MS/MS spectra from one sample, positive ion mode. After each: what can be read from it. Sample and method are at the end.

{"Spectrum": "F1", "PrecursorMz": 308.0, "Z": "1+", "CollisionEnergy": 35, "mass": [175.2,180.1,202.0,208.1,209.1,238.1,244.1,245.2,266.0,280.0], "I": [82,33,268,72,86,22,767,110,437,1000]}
Likely inorganic or metal-containing ion. This scan alone may not settle the call. It comes off at 58 s.

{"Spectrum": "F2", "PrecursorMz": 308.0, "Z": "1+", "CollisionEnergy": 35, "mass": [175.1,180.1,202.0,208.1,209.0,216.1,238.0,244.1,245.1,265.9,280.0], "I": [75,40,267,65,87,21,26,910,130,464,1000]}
Likely inorganic or metal-containing ion. This scan alone may not settle the call. It comes off at 60 s.

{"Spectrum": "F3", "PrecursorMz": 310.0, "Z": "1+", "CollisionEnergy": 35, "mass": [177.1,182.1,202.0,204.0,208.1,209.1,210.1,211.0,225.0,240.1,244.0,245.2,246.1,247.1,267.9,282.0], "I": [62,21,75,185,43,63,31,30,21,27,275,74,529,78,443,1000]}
Likely inorganic or metal-containing ion. This scan alone may not settle the call. It comes off at 58 s.

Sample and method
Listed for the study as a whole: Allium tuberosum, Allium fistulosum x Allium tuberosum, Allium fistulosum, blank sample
Instrument: LTQ-FT (Thermo Fisher Scientific)
Sample: tissue: leaf; cultivar: Kinumidori; organism: Allium tuberosum
Title: Comaparaive metabolite analysis of three Allium species
